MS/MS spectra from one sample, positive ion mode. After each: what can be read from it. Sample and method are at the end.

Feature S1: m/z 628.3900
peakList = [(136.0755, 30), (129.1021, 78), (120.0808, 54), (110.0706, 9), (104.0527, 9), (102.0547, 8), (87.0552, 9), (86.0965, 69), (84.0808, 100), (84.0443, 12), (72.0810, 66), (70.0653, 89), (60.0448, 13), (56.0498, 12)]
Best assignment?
Formula candidates: C30H54N5O9+, score 0.68. Top candidate: [M+H]+ of C30H53N5O9. Under C30H54N5O9+: peaks explained: 136.0755 C8H10NO+, 129.1021 C6H13N2O+, 120.0808 C8H10N+, 110.0706 C5H8N3+, 102.0547 C4H8NO2+, 87.0552 C3H7N2O+, 86.0965 C5H12N+, 84.0808 C5H10N+, 84.0443 C4H6NO+, 72.0810 C4H10N+, 70.0653 C4H8N+, 60.0448 C2H6NO+, 56.0498 C3H6N+. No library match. Eluted at 4.2 min.

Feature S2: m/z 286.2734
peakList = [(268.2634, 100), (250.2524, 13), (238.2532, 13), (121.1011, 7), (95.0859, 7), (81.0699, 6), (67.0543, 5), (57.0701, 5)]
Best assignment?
Ion C17H36NO2+, likely [M+H]+ of C17H35NO2; structure open. Confidence 0.98. Eluted at 5.5 min.
Assigned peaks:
- 57.0701 C4H9+
- 67.0543 C5H7+
- 81.0699 C6H9+
- 95.0859 C7H11+
- 121.1011 C9H13+
- 238.2532 C16H32N+ (CH4O2 lost)
- 250.2524 C17H32N+ (2 H2O lost)
- 268.2634 C17H34NO+ (H2O lost)

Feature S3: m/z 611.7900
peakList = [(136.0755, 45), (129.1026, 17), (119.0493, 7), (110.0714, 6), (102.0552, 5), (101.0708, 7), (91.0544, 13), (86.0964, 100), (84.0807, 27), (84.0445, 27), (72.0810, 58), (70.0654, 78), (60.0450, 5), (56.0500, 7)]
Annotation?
Small ions: 136.0755 C8H10NO+, 129.1026 C6H13N2O+, 110.0714 C5H8N3+, 101.0708 C4H9N2O+, 91.0544 C7H7+, 86.0964 C5H12N+, 84.0807 C5H10N+, 84.0445 C4H6NO+, 72.0810 C4H10N+, 70.0654 C4H8N+. Possible markers: 136.0755 (tyrosine immonium), 86.0964 (leucine or isoleucine immonium), 84.0807 (lysine or pipecolate immonium). No confident formula. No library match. Eluted at 4.3 min.

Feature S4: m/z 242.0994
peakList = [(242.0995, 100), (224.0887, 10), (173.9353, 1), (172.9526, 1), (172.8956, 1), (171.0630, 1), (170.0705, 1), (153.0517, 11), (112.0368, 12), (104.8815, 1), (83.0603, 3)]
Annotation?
Likely pantothenic acid, CC(C)(CO)C(O)C(=O)NCCC(=O)O (C9H17NO5, [M+Na]+). Confidence 0.84. Eluted at 0.5 min.
Assigned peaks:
- 112.0368 C3H7NNaO2+
- 153.0517 C6H10NaO3+ (C3H7NO2 lost)
- 171.0630 C6H12NaO4+ (C3H5NO lost)
- 224.0887 C9H15NNaO4+ (H2O lost)
- 242.0995 C9H17NNaO5+ (precursor)
Ranked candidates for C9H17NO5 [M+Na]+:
- pantothenic acid, CC(C)(CO)C(O)C(=O)NCCC(=O)O 84%
- something else 16%

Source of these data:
Organism or sample type: Mus musculus
Acquired on: Q Exactive
Study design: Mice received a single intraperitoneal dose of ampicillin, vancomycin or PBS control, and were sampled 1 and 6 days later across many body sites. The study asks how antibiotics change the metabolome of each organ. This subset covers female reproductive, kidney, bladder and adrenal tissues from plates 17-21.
This injection: method: C18 reverse phase, positive ESI, Q Exactive; material: vagina; sex: female; extract: methanol-water (1:1)
Project: ABX 3D Mouse Plates 17-21
